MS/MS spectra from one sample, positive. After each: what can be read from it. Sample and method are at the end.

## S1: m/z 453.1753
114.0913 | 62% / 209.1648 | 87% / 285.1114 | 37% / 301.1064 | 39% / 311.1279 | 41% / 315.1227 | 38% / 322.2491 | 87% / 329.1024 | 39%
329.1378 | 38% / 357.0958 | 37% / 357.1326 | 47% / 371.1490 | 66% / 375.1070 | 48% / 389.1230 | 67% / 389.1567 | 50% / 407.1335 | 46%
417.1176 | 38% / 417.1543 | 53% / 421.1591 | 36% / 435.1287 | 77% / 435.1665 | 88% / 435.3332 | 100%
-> Likely formula C22H28O10 ([M+H]+, ion C22H29O10+). This scan alone may not settle the call. tR 748 s.
Peaks:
285.1114 C17H17O4+ (C5H12O6 lost)
301.1064 C17H17O5+ (C5H12O5 lost)
311.1279 C19H19O4+ (C3H10O6 lost)
315.1227 C18H19O5+ (C4H10O5 lost)
329.1378 C19H21O5+ (C3H8O5 lost)
357.1326 C20H21O6+ (C2H8O4 lost)
371.1490 C21H23O6+ (CH6O4 lost)
375.1070 C19H19O8+ (C3H10O2 lost)
389.1230 C20H21O8+ (C2H8O2 lost)
407.1335 C20H23O9+ (C2H6O lost)
417.1543 C22H25O8+ (2 H2O lost)
435.1665 C22H27O9+ (H2O lost)

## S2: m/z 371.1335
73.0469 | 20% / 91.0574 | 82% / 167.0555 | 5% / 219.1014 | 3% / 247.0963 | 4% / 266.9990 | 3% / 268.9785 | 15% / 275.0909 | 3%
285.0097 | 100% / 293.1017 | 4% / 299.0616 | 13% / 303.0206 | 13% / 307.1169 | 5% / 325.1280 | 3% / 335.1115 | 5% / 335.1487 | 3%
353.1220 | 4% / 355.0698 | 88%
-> Likely siloxane background ion. tR 748 s.

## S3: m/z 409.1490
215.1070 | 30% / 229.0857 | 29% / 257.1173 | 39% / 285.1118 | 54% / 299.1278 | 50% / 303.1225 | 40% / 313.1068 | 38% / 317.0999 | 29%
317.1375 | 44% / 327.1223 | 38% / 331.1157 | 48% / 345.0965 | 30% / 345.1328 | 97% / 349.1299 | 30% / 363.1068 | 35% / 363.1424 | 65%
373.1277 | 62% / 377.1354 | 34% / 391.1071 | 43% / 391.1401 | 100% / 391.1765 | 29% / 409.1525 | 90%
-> Neutral losses: 2 H2O to 373.1277, C2H6O to 363.1068, CH2O2 + H2O to 345.1328, C6H12O6 to 229.0857. No formula scored well. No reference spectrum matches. tR 740 s.

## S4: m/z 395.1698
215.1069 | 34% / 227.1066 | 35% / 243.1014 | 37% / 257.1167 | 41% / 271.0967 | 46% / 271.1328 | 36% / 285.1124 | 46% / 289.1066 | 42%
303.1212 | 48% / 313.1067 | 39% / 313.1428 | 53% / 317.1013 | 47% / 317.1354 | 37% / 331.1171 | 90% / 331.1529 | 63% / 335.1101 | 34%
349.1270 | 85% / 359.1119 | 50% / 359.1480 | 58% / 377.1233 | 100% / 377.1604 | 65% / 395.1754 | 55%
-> Neutral losses: H2O to 377.1604, 2 H2O to 359.1480, C2H6O to 349.1270, CH2O2 + H2O to 331.1529. No formula scored well. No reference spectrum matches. tR 744 s.

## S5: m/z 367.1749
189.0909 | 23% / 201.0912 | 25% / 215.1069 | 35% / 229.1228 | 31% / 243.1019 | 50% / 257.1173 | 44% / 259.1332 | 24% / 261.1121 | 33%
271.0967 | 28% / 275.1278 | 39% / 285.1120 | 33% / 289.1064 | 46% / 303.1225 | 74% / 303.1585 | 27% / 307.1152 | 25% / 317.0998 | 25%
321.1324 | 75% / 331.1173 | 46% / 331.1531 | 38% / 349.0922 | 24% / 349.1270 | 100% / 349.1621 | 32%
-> Likely formula C19H26O7 ([M+H]+, ion C19H27O7+). tR 750 s.
Peaks:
189.0909 C12H13O2+ (C7H14O5 lost)
201.0912 C13H13O2+ (C6H14O5 lost)
215.1069 C14H15O2+ (C5H12O5 lost)
229.1228 C15H17O2+ (C4H10O5 lost)
257.1173 C16H17O3+ (C3H10O4 lost)
259.1332 C16H19O3+ (C3H8O4 lost)
261.1121 C15H17O4+ (C4H10O3 lost)
271.0967 C16H15O4+ (C3H12O3 lost)
275.1278 C16H19O4+ (C3H8O3 lost)
285.1120 C17H17O4+ (C2H10O3 lost)
289.1064 C16H17O5+ (C3H10O2 lost)
303.1225 C17H19O5+ (C2H8O2 lost)
303.1585 C18H23O4+ (CH2O2 + H2O lost)
321.1324 C17H21O6+ (C2H6O lost)

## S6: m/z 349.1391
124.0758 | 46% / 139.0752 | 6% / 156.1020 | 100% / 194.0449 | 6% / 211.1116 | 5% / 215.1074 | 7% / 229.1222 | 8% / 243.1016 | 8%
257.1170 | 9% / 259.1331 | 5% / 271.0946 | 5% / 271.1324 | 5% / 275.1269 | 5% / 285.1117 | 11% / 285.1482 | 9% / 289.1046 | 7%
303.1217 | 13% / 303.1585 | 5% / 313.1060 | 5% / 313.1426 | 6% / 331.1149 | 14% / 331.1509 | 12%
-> Likely formula C17H20N2O6 ([M+H]+, ion C17H21N2O6+). tR 749 s.
Peaks:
124.0758 C7H10NO+
139.0752 C8H11O2+
156.1020 C8H14NO2+ (C9H7NO4 lost)
194.0449 C9H8NO4+ (C8H13NO2 lost)
211.1116 C15H15O+ (C2H6N2O5 lost)
215.1074 C14H15O2+ (C3H6N2O4 lost)
229.1222 C15H17O2+ (C2H4N2O4 lost)
243.1016 C15H15O3+ (C2H6N2O3 lost)
257.1170 C16H17O3+ (CH4N2O3 lost)
259.1331 C16H19O3+ (CH2N2O3 lost)

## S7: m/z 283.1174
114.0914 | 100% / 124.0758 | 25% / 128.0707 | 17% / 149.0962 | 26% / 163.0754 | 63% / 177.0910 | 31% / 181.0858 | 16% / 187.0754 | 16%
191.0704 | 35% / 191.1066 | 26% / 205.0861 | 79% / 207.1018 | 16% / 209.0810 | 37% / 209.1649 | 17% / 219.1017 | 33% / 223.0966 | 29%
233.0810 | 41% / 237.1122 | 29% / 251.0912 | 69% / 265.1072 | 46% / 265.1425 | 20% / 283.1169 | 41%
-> Ion formula C14H19O6+; adduct and structure open. tR 748 s.
Peaks:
149.0962 C10H13O+ (C4H6O5 lost)
163.0754 C10H11O2+ (C4H8O4 lost)
177.0910 C11H13O2+ (C3H6O4 lost)
181.0858 C10H13O3+ (C4H6O3 lost)
187.0754 C12H11O2+ (C2H8O4 lost)
191.0704 C11H11O3+ (C3H8O3 lost)
191.1066 C12H15O2+ (C2H4O4 lost)
205.0861 C12H13O3+ (C2H6O3 lost)
207.1018 C12H15O3+ (C2H4O3 lost)
209.0810 C11H13O4+ (C3H6O2 lost)
219.1017 C13H15O3+ (CH2O2 + H2O lost)
223.0966 C12H15O4+ (C2H4O2 lost)
233.0810 C13H13O4+ (CH6O2 lost)
237.1122 C13H17O4+ (CH2O2 lost)
251.0912 C13H15O5+ (CH4O lost)
265.1072 C14H17O5+ (H2O lost)
283.1169 C14H19O6+ precursor

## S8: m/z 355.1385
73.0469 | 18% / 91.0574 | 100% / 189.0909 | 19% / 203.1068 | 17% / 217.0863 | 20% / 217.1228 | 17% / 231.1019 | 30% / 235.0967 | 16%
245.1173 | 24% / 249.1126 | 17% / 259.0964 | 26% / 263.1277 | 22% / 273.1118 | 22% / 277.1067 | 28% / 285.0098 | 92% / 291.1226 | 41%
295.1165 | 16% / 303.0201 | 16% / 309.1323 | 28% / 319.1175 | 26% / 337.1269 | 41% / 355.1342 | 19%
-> Likely formula C17H22O8 ([M+H]+, ion C17H23O8+). tR 742 s.
Peaks:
189.0909 C12H13O2+ (C5H10O6 lost)
203.1068 C13H15O2+ (C4H8O6 lost)
217.0863 C13H13O3+ (C4H10O5 lost)
217.1228 C14H17O2+ (C3H6O6 lost)
231.1019 C14H15O3+ (C3H8O5 lost)
235.0967 C13H15O4+ (C4H8O4 lost)
245.1173 C15H17O3+ (C2H6O5 lost)
249.1126 C14H17O4+ (C3H6O4 lost)
259.0964 C15H15O4+ (C2H8O4 lost)
263.1277 C15H19O4+ (C2H4O4 lost)
273.1118 C16H17O4+ (CH6O4 lost)
277.1067 C15H17O5+ (C2H6O3 lost)
291.1226 C16H19O5+ (CH2O2 + H2O lost)
319.1175 C17H19O6+ (2 H2O lost)

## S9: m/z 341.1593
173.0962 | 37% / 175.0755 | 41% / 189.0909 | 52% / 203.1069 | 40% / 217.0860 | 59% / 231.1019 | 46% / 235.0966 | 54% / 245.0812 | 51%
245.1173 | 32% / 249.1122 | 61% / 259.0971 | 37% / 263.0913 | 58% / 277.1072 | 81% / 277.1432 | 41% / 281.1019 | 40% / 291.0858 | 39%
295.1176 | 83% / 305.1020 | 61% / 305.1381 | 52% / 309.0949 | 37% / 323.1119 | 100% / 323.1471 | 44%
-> Likely formula C17H24O7 ([M+H]+, ion C17H25O7+). tR 734 s.
Peaks:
173.0962 C12H13O+ (C5H12O6 lost)
175.0755 C11H11O2+ (C6H14O5 lost)
189.0909 C12H13O2+ (C5H12O5 lost)
203.1069 C13H15O2+ (C4H10O5 lost)
231.1019 C14H15O3+ (C3H10O4 lost)
235.0966 C13H15O4+ (C4H10O3 lost)
245.0812 C14H13O4+ (C3H12O3 lost)
245.1173 C15H17O3+ (C2H8O4 lost)
249.1122 C14H17O4+ (C3H8O3 lost)
259.0971 C15H15O4+ (C2H10O3 lost)
263.0913 C14H15O5+ (C3H10O2 lost)
277.1072 C15H17O5+ (C2H8O2 lost)
277.1432 C16H21O4+ (CH2O2 + H2O lost)
281.1019 C14H17O6+ (C3H8O lost)
295.1176 C15H19O6+ (C2H6O lost)
305.1381 C17H21O5+ (2 H2O lost)

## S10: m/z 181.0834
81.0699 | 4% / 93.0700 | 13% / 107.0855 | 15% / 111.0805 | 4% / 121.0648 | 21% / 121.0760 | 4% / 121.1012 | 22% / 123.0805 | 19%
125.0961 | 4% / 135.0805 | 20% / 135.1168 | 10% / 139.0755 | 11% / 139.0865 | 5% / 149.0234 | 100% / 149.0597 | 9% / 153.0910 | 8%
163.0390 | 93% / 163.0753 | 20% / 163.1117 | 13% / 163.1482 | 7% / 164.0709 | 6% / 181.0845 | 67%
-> Ion formula probably C8H14NaO3+. The call may need more than this one scan. tR 749 s.

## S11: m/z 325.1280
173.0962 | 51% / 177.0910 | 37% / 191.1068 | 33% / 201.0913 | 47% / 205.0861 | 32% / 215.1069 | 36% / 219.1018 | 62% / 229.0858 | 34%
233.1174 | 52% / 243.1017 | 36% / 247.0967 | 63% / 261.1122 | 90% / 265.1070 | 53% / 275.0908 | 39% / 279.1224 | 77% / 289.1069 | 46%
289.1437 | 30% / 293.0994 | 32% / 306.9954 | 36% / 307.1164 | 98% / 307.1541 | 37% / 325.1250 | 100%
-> Neutral losses: 2 H2O to 289.1069, CH2O2 to 279.1224, C2H4O2 to 265.1070, CH2O2 + H2O to 261.1122. No formula scored well. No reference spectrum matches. tR 751 s.

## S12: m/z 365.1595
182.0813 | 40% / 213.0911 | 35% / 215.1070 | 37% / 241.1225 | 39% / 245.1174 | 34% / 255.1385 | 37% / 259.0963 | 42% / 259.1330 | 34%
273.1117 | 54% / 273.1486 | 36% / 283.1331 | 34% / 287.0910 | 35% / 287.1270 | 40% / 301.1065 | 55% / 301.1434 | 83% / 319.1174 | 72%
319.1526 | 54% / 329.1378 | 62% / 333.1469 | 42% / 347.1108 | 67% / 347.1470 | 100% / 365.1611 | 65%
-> Likely formula C19H24O7 ([M+H]+, ion C19H25O7+). tR 752 s.
Peaks:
213.0911 C14H13O2+ (C5H12O5 lost)
215.1070 C14H15O2+ (C5H10O5 lost)
241.1225 C16H17O2+ (C3H8O5 lost)
245.1174 C15H17O3+ (C4H8O4 lost)
255.1385 C17H19O2+ (C2H6O5 lost)
259.0963 C15H15O4+ (C4H10O3 lost)
259.1330 C16H19O3+ (C3H6O4 lost)
273.1117 C16H17O4+ (C3H8O3 lost)
273.1486 C17H21O3+ (C2H4O4 lost)
283.1331 C18H19O3+ (CH6O4 lost)
287.0910 C16H15O5+ (C3H10O2 lost)
287.1270 C17H19O4+ (C2H6O3 lost)
301.1065 C17H17O5+ (C2H8O2 lost)
301.1434 C18H21O4+ (CH2O2 + H2O lost)
319.1174 C17H19O6+ (C2H6O lost)
329.1378 C19H21O5+ (2 H2O lost)
365.1611 C19H25O7+ precursor

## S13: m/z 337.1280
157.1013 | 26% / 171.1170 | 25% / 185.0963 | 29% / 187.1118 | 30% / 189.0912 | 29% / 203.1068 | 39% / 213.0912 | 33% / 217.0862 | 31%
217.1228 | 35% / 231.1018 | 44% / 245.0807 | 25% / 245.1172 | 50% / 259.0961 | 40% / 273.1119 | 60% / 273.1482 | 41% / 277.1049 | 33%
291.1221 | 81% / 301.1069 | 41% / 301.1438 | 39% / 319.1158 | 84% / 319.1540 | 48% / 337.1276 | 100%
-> Ion formula probably C17H21O7+. tR 743 s.
Peaks:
157.1013 C12H13+ (C5H8O7 lost)
171.1170 C13H15+ (C4H6O7 lost)
185.0963 C13H13O+ (C4H8O6 lost)
187.1118 C13H15O+ (C4H6O6 lost)
189.0912 C12H13O2+ (C5H8O5 lost)
203.1068 C13H15O2+ (C4H6O5 lost)
213.0912 C14H13O2+ (C3H8O5 lost)
217.0862 C13H13O3+ (C4H8O4 lost)
217.1228 C14H17O2+ (C3H4O5 lost)
231.1018 C14H15O3+ (C3H6O4 lost)
245.0807 C14H13O4+ (C3H8O3 lost)
245.1172 C15H17O3+ (C2H4O4 lost)
259.0961 C15H15O4+ (C2H6O3 lost)
273.1119 C16H17O4+ (CH2O2 + H2O lost)
291.1221 C16H19O5+ (CH2O2 lost)
301.1069 C17H17O5+ (2 H2O lost)
337.1276 C17H21O7+ precursor

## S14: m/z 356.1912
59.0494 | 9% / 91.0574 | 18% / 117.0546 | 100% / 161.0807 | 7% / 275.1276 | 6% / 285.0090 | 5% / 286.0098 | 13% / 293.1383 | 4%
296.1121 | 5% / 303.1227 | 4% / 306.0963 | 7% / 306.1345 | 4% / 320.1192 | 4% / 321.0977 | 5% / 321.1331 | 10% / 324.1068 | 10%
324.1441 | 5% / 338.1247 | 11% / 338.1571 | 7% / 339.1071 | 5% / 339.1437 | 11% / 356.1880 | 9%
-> Tentatively COC(=O)COCCOCCOCCOCCOCC(=O)OC or a related isomer (C14H26O9, [M+NH4]+). tR 745 s.
Ranked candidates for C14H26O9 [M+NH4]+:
COC(=O)COCCOCCOCCOCCOCC(=O)OC 22%
O=C(O)CCOCCOCCOCCOCCOCCC(=O)O 9%
not listed 69%
Peaks:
59.0494 C3H7O+
117.0546 C5H9O3+
161.0807 C7H13O4+ (C7H17NO5 lost)
356.1880 C14H30NO9+ precursor

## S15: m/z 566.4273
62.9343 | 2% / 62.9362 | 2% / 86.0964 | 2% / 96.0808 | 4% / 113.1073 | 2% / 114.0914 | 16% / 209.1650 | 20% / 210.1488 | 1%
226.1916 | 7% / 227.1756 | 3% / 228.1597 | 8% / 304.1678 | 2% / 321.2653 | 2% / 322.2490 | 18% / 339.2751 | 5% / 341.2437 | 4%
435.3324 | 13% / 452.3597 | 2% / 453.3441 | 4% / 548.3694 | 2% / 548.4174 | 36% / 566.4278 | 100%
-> [M+H]+ of C30H55N5O5; best candidate, uncertain: O=C1CCCCCNC(=O)CCCCCNC(=O)CCCCCNC(=O)CCCCCNC(=O)CCCCCN1. tR 751 s.
Ranked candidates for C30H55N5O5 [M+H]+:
O=C1CCCCCNC(=O)CCCCCNC(=O)CCCCCNC(=O)CCCCCNC(=O)CCCCCN1 57%
not listed 43%
Peaks:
86.0964 C5H12N+
96.0808 C6H10N+
113.1073 C6H13N2+
114.0914 C6H12NO+
209.1650 C12H21N2O+
226.1916 C12H24N3O+
227.1756 C12H23N2O2+
228.1597 C12H22NO3+
321.2653 C18H33N4O+
322.2490 C18H32N3O2+
339.2751 C18H35N4O2+
341.2437 C18H33N2O4+
435.3324 C24H43N4O3+ (C6H13NO2 lost)
452.3597 C24H46N5O3+ (C6H10O2 lost)
453.3441 C24H45N4O4+ (C6H11NO lost)
548.4174 C30H54N5O4+ (H2O lost)
566.4278 C30H56N5O5+ precursor

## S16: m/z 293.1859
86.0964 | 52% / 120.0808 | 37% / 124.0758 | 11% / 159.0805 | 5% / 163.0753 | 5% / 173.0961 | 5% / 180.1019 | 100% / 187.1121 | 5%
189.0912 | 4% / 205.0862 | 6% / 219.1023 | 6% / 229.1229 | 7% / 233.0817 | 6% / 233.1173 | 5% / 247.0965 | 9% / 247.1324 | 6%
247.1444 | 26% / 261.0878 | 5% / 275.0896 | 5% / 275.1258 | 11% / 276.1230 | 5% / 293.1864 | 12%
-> Tentatively COC(=O)C(Cc1ccccc1)NC(=O)C(N)CC(C)C or a related isomer (C16H24N2O3, [M+H]+). Likely class: Carboxylic acids and derivatives. tR 731 s.
Ranked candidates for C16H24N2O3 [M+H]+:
COC(=O)C(Cc1ccccc1)NC(=O)C(N)CC(C)C 39%
not listed 61%
Peaks:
86.0964 C5H12N+
120.0808 C8H10N+ (C8H15NO3 lost)
124.0758 C7H10NO+ (C9H15NO2 lost)
159.0805 C11H11O+ (C5H14N2O2 lost)
163.0753 C10H11O2+ (C6H14N2O lost)
173.0961 C12H13O+ (C4H12N2O2 lost)
180.1019 C10H14NO2+ (C6H11NO lost)
187.1121 C13H15O+ (C3H10N2O2 lost)
189.0912 C12H13O2+ (C4H12N2O lost)
205.0862 C12H13O3+ (C4H12N2 lost)
219.1023 C13H15O3+ (C3H10N2 lost)
229.1229 C15H17O2+ (CH8N2O lost)
233.1173 C14H17O3+ (C2H8N2 lost)
247.1324 C15H19O3+ (CH6N2 lost)
247.1444 C14H19N2O2+ (C2H6O lost)
293.1864 C16H25N2O3+ precursor

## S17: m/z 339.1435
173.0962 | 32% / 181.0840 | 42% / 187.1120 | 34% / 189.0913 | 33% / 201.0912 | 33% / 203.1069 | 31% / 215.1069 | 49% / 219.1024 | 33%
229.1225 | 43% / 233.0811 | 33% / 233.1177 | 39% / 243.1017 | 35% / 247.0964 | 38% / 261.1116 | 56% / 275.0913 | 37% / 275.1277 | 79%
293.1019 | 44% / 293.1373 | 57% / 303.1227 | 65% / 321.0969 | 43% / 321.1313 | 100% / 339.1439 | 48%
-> Likely formula C17H22O7 ([M+H]+, ion C17H23O7+). tR 747 s.
Peaks:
173.0962 C12H13O+ (C5H10O6 lost)
187.1120 C13H15O+ (C4H8O6 lost)
189.0913 C12H13O2+ (C5H10O5 lost)
201.0912 C13H13O2+ (C4H10O5 lost)
203.1069 C13H15O2+ (C4H8O5 lost)
215.1069 C14H15O2+ (C3H8O5 lost)
219.1024 C13H15O3+ (C4H8O4 lost)
229.1225 C15H17O2+ (C2H6O5 lost)
233.0811 C13H13O4+ (C4H10O3 lost)
233.1177 C14H17O3+ (C3H6O4 lost)
243.1017 C15H15O3+ (C2H8O4 lost)
247.0964 C14H15O4+ (C3H8O3 lost)
261.1116 C15H17O4+ (C2H6O3 lost)
275.0913 C15H15O5+ (C2H8O2 lost)
275.1277 C16H19O4+ (CH2O2 + H2O lost)
293.1019 C15H17O6+ (C2H6O lost)
303.1227 C17H19O5+ (2 H2O lost)
339.1439 C17H23O7+ precursor

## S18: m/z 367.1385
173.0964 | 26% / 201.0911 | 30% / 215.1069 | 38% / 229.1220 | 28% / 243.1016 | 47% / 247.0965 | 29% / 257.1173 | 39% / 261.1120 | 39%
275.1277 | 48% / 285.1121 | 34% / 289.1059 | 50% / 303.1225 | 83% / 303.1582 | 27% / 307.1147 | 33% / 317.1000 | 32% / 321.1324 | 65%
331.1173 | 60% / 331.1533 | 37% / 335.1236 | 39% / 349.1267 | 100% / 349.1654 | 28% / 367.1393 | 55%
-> Likely formula C18H22O8 ([M+H]+, ion C18H23O8+). tR 749 s.
Peaks:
173.0964 C12H13O+ (C6H10O7 lost)
201.0911 C13H13O2+ (C5H10O6 lost)
215.1069 C14H15O2+ (C4H8O6 lost)
229.1220 C15H17O2+ (C3H6O6 lost)
243.1016 C15H15O3+ (C3H8O5 lost)
247.0965 C14H15O4+ (C4H8O4 lost)
257.1173 C16H17O3+ (C2H6O5 lost)
261.1120 C15H17O4+ (C3H6O4 lost)
275.1277 C16H19O4+ (C2H4O4 lost)
285.1121 C17H17O4+ (CH6O4 lost)
303.1225 C17H19O5+ (CH2O2 + H2O lost)
331.1173 C18H19O6+ (2 H2O lost)
367.1393 C18H23O8+ precursor

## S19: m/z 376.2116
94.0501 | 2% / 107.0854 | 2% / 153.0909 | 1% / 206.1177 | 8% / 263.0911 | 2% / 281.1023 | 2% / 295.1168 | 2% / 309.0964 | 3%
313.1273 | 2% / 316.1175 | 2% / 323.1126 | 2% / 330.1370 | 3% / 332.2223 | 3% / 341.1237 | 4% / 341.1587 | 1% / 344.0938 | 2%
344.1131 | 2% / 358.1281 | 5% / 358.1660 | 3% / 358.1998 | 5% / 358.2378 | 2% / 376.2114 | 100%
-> Ion formula C21H30NO5+; adduct and structure open. This scan alone may not settle the call. tR 747 s.

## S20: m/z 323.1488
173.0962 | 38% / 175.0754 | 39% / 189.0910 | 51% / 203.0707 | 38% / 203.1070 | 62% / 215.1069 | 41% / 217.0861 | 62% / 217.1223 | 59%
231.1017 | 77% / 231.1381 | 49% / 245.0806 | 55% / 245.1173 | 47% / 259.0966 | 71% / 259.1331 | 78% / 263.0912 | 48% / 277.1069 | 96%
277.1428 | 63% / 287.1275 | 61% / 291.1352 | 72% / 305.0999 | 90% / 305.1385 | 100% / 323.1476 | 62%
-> Likely formula C17H22O6 ([M+H]+, ion C17H23O6+). tR 739 s.
Peaks:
173.0962 C12H13O+ (C5H10O5 lost)
175.0754 C11H11O2+ (C6H12O4 lost)
189.0910 C12H13O2+ (C5H10O4 lost)
203.0707 C12H11O3+ (C5H12O3 lost)
203.1070 C13H15O2+ (C4H8O4 lost)
215.1069 C14H15O2+ (C3H8O4 lost)
217.0861 C13H13O3+ (C4H10O3 lost)
217.1223 C14H17O2+ (C3H6O4 lost)
231.1017 C14H15O3+ (C3H8O3 lost)
231.1381 C15H19O2+ (C2H4O4 lost)
245.0806 C14H13O4+ (C3H10O2 lost)
245.1173 C15H17O3+ (C2H6O3 lost)
259.0966 C15H15O4+ (C2H8O2 lost)
259.1331 C16H19O3+ (CH2O2 + H2O lost)
263.0912 C14H15O5+ (C3H8O lost)
277.1069 C15H17O5+ (C2H6O lost)
277.1428 C16H21O4+ (CH2O2 lost)
287.1275 C17H19O4+ (2 H2O lost)
305.1385 C17H21O5+ (H2O lost)
323.1476 C17H23O6+ precursor

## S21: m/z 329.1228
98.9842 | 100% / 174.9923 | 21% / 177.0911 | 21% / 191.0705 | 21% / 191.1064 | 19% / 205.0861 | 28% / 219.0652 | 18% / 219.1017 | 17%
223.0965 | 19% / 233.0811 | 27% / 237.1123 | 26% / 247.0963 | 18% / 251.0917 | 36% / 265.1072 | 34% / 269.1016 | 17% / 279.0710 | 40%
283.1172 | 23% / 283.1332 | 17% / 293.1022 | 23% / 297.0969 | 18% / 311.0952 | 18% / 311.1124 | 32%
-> Likely formula C15H20O8 ([M+H]+, ion C15H21O8+). tR 742 s.
Peaks:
177.0911 C11H13O2+ (C4H8O6 lost)
191.0705 C11H11O3+ (C4H10O5 lost)
191.1064 C12H15O2+ (C3H6O6 lost)
205.0861 C12H13O3+ (C3H8O5 lost)
219.0652 C12H11O4+ (C3H10O4 lost)
219.1017 C13H15O3+ (C2H6O5 lost)
223.0965 C12H15O4+ (C3H6O4 lost)
233.0811 C13H13O4+ (C2H8O4 lost)
237.1123 C13H17O4+ (C2H4O4 lost)
247.0963 C14H15O4+ (CH6O4 lost)
251.0917 C13H15O5+ (C2H6O3 lost)
265.1072 C14H17O5+ (CH2O2 + H2O lost)
269.1016 C13H17O6+ (C2H4O2 lost)
283.1172 C14H19O6+ (CH2O2 lost)
293.1022 C15H17O6+ (2 H2O lost)
297.0969 C14H17O7+ (CH4O lost)
311.1124 C15H19O7+ (H2O lost)

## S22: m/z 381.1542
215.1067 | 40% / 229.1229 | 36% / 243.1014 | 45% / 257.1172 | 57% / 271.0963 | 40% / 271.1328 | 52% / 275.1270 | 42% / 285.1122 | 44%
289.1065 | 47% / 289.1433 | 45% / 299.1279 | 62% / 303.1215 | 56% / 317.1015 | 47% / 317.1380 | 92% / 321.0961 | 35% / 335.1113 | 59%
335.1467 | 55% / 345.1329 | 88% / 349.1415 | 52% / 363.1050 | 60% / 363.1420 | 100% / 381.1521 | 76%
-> Neutral losses: 2 H2O to 345.1329, CH2O2 + H2O to 317.1380. No formula scored well. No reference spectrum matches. tR 738 s.

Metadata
Listed for the study as a whole: Synechococcus, environmental samples
Instrument: Q Exactive HF
Preparation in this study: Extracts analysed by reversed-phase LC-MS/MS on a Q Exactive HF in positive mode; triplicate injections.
Method: positive mode LC-MS/MS, Q Exactive HF
Data set: DOM Interlab-LCMS 2021 - Lab24
